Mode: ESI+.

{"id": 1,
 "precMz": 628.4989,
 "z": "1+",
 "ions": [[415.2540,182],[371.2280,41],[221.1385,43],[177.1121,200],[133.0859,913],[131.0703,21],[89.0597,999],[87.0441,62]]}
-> Tentatively CCCCCCCCCCCCCCOCCOCCOCCOCCOCCOCCOCCOCCOCCO or a related isomer (C32H66O10, [M+NH4]+). It comes off at 16.0 min.
Peak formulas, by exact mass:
- 415.2540: C18H39O10+
- 371.2280: C16H35O9+
- 221.1385: C10H21O5+
- 177.1121: C8H17O4+
- 133.0859: C6H13O3+
- 89.0597: C4H9O2+
- 87.0441: C4H7O2+
Chance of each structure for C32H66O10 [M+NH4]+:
- CCCCCCCCCCCCCCOCCOCCOCCOCCOCCOCCOCCOCCOCCO, p=0.52
- none of these, p=0.48

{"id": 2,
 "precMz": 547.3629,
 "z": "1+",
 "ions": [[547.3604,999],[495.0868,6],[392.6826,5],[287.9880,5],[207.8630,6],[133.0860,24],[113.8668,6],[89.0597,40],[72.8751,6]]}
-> By mass alone: 133.0860 C6H13O3+, 89.0597 C4H9O2+. Possible markers: 133.0860 (polyethylene glycol unit), 89.0597 (polyethylene glycol unit). Tentative formulas, best first: C32H51O7+, score 0.17. It comes off at 16.0 min.

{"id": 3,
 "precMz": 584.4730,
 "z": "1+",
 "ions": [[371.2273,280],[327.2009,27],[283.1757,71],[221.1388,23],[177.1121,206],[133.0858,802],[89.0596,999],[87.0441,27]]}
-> Tentatively CCCCCCCCCCCCCCOCCOCCOCCOCCOCCOCCOCCOCCO or a related isomer (C30H62O9, [M+NH4]+). It comes off at 16.0 min.
Peak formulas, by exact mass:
- 371.2273: C16H35O9+
- 283.1757: C12H27O7+
- 177.1121: C8H17O4+
- 133.0858: C6H13O3+
- 89.0596: C4H9O2+
Chance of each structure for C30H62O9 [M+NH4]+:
- CCCCCCCCCCCCCCOCCOCCOCCOCCOCCOCCOCCOCCO, p=0.60
- none of these, p=0.40

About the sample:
Source: Micromonospora chokoriensis
MS platform: Q Exactive
Sample: medium: A1 agar; extract: Bligh and Dyer extraction, lower layer, methanol reconstituted; method: Q Exactive
Title: Micromonospora DesFerrioxamines
Keywords: Micromonospora, Desferrioxamine, Ferrioxamine
